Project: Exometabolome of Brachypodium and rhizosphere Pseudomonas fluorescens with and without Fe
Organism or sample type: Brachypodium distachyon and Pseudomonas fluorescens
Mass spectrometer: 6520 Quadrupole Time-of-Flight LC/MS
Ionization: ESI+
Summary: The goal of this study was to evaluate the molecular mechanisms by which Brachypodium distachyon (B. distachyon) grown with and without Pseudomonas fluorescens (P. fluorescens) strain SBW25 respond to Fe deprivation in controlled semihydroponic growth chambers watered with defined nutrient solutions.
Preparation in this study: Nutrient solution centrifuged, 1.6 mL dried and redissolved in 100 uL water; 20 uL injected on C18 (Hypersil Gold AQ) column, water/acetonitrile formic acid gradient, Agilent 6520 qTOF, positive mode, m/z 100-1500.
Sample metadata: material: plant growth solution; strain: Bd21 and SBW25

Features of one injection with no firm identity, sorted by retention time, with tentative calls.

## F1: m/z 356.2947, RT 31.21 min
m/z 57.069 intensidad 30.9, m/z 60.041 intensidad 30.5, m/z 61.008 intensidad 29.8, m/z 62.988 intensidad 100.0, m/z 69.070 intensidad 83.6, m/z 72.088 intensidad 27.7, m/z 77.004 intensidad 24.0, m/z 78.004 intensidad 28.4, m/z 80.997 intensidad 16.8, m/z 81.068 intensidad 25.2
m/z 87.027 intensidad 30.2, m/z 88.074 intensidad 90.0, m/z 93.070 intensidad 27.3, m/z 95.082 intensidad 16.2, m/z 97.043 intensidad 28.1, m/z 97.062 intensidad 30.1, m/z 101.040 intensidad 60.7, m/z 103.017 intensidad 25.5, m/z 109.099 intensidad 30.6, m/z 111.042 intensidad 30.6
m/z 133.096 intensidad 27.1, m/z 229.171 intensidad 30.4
Low-mass fragments fit 93.070 C7H9+, 88.074 C4H10NO+, 69.070 C5H9+, 57.069 C4H9+. Candidate ion formulas, none certain: C21H42NOS+ (score 0.32, explains 45%).

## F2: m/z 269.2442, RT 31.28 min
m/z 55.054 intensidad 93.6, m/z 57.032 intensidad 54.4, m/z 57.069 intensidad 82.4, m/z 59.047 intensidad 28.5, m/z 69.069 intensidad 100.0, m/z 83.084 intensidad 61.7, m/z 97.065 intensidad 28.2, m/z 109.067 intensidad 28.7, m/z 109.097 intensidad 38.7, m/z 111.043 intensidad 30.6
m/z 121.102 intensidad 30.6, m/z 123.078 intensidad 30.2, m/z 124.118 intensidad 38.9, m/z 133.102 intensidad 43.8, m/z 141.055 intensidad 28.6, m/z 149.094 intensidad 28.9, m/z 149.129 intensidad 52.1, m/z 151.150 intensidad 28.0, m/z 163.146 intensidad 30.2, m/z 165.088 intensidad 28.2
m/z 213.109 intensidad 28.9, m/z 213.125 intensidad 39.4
Peaks explained: 97.065 C6H9O+, 83.084 C6H11+, 69.069 C5H9+, 57.069 C4H9+, 57.032 C3H5O+, 55.054 C4H7+. Best ion formula, uncertain: C17H33O2+. Some main peaks are unassigned, so the spectrum may be mixed.

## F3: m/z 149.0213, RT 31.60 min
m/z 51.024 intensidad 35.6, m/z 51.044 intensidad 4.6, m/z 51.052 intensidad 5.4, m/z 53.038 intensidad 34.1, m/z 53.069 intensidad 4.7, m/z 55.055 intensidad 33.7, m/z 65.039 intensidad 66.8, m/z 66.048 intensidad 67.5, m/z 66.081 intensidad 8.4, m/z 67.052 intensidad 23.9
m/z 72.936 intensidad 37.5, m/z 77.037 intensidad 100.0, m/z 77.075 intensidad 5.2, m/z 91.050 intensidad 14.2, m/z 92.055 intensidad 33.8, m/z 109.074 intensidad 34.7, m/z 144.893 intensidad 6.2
Best ion formula, uncertain: C8H5O3+. This scan alone may not settle the call. Some main peaks are unassigned, so the spectrum may be mixed.

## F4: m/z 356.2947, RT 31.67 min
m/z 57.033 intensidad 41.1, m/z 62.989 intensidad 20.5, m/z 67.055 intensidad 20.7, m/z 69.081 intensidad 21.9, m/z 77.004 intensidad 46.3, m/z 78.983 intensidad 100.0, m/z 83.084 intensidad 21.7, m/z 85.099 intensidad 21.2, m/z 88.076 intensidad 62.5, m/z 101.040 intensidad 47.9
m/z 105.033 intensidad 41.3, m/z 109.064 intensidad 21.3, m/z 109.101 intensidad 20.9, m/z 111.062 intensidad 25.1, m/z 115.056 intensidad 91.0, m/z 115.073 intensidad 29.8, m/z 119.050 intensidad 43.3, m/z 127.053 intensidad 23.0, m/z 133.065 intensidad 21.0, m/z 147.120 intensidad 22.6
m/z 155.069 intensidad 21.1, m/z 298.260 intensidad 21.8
Low-mass fragments fit 127.053 C10H7+, 88.076 C4H10NO+, 57.033 C3H5O+.

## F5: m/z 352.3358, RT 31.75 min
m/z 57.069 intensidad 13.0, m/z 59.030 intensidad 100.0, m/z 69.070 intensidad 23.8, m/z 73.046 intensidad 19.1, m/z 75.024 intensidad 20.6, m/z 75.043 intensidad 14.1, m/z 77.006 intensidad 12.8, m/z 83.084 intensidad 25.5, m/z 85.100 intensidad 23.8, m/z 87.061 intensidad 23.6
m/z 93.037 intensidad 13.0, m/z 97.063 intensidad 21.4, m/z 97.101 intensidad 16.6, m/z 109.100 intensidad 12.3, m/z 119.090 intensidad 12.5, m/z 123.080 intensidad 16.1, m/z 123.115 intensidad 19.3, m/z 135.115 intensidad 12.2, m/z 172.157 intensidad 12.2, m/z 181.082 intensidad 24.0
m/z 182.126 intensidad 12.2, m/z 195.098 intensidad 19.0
Low-mass fragments fit 123.115 C9H15+, 123.080 C8H11O+, 109.100 C8H13+, 97.101 C7H13+, 85.100 C6H13+, 75.043 C3H7O2+, 69.070 C5H9+, 57.069 C4H9+.

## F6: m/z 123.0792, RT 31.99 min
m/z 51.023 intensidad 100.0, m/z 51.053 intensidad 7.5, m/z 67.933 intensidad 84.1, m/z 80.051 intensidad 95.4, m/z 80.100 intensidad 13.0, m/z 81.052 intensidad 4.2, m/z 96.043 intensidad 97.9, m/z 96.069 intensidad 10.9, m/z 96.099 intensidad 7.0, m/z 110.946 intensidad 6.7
Best ion formula, uncertain: C8H11O+. Some main peaks are unassigned, so the spectrum may be mixed.

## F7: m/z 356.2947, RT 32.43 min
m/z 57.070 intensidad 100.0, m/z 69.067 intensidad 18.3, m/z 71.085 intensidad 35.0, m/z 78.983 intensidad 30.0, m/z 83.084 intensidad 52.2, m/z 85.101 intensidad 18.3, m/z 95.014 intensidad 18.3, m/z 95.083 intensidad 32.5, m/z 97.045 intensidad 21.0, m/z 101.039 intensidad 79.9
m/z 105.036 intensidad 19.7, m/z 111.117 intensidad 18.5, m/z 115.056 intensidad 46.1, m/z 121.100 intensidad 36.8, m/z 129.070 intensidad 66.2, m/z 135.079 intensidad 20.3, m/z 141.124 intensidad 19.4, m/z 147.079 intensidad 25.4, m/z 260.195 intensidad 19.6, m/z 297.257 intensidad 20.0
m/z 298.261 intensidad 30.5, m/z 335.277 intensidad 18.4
Low-mass fragments fit 121.100 C9H13+, 111.117 C8H15+, 85.101 C6H13+, 83.084 C6H11+, 71.085 C5H11+, 57.070 C4H9+.

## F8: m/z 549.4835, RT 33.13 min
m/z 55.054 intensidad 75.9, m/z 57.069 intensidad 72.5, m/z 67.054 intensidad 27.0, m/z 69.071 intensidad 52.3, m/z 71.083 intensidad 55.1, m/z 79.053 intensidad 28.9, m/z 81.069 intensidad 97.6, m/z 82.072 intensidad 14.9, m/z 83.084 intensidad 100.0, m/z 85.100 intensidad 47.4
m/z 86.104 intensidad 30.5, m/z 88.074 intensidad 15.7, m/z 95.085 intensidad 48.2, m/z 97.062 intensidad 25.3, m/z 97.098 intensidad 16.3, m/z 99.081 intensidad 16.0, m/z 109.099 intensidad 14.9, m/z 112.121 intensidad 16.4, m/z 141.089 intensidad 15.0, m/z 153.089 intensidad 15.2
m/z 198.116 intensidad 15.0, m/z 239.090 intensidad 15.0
Peaks explained: 83.084 C6H11+, 81.069 C6H9+, 57.069 C4H9+, 55.054 C4H7+. Best ion formula, uncertain: C35H65O4+.
